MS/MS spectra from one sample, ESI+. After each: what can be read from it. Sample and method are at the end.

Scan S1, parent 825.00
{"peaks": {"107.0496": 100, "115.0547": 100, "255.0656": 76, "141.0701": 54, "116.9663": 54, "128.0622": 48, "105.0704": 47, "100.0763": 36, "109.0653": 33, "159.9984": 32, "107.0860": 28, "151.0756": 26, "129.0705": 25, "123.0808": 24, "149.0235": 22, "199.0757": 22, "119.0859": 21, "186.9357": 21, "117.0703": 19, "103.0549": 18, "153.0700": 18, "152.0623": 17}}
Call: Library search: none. No formula scored well. Low-mass fragments fit 141.0701 C11H9+, 115.0547 C9H7+, 107.0496 C7H7O+, 105.0704 C8H9+, 100.0763 C5H10NO+. RT = 486 s

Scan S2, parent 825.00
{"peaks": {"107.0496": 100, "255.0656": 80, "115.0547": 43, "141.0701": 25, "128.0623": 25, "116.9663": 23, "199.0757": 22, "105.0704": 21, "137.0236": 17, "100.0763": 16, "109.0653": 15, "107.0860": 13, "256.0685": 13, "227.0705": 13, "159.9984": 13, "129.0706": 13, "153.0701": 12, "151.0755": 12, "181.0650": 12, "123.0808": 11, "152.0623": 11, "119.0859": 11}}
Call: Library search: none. No formula scored well. Low-mass fragments fit 141.0701 C11H9+, 115.0547 C9H7+, 107.0496 C7H7O+, 105.0704 C8H9+, 100.0763 C5H10NO+. RT = 485 s

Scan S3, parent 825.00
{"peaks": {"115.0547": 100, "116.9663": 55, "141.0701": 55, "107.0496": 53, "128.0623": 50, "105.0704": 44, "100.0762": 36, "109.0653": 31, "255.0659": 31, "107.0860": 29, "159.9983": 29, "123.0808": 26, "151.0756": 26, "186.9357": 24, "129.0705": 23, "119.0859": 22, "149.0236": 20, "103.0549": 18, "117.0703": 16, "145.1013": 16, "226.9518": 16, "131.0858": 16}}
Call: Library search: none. No formula scored well. Low-mass fragments fit 141.0701 C11H9+, 115.0547 C9H7+, 107.0496 C7H7O+, 105.0704 C8H9+, 100.0762 C5H10NO+. RT = 486 s

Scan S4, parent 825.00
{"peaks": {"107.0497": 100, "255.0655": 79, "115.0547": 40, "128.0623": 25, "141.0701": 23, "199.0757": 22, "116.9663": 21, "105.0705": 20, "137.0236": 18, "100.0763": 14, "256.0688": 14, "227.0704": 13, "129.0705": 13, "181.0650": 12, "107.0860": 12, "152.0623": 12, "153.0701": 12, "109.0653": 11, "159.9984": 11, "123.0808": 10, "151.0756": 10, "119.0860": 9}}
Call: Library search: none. No formula scored well. Low-mass fragments fit 141.0701 C11H9+, 115.0547 C9H7+, 107.0497 C7H7O+, 105.0705 C8H9+, 100.0763 C5H10NO+. RT = 484 s

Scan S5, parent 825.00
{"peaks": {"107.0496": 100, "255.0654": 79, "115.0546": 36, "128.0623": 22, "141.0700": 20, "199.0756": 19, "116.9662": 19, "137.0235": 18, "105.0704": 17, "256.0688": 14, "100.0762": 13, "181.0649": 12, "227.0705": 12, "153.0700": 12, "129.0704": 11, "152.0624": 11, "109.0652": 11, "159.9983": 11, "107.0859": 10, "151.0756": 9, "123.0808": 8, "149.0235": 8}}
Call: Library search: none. No formula scored well. Low-mass fragments fit 141.0700 C11H9+, 115.0546 C9H7+, 107.0496 C7H7O+, 105.0704 C8H9+, 100.0762 C5H10NO+. RT = 485 s

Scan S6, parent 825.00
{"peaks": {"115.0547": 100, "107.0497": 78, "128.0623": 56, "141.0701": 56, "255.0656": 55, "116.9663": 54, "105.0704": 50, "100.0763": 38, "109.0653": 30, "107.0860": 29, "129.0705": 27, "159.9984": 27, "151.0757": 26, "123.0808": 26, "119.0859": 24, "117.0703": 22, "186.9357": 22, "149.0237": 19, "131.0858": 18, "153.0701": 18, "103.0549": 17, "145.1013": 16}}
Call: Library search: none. No formula scored well. Low-mass fragments fit 141.0701 C11H9+, 115.0547 C9H7+, 107.0497 C7H7O+, 105.0704 C8H9+, 100.0763 C5H10NO+. RT = 484 s

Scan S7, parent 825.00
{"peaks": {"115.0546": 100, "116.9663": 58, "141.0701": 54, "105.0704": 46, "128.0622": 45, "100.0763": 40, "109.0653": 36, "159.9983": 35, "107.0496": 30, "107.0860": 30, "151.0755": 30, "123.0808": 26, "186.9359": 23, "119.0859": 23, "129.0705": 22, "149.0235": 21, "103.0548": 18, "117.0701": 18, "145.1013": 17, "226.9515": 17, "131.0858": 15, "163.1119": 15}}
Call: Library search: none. No formula scored well. Low-mass fragments fit 141.0701 C11H9+, 115.0546 C9H7+, 109.0653 C7H9O+, 105.0704 C8H9+, 100.0763 C5H10NO+. RT = 487 s

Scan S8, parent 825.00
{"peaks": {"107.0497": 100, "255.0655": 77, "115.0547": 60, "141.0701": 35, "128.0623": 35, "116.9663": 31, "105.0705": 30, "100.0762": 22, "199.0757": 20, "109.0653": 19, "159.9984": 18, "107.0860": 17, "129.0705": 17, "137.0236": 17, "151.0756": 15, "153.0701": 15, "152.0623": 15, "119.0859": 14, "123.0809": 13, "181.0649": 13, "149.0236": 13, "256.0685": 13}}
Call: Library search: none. No formula scored well. Low-mass fragments fit 141.0701 C11H9+, 115.0547 C9H7+, 107.0497 C7H7O+, 105.0705 C8H9+, 100.0762 C5H10NO+. RT = 484 s

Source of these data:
Mass spectrometer: Q Exactive HF
Preparation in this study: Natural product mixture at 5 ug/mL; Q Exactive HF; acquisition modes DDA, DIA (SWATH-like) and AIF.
Material: mixture of natural product standards
Dose: 5 ug/mL
Method: all-ion fragmentation (AIF), Q Exactive HF
Run type: standard
Title: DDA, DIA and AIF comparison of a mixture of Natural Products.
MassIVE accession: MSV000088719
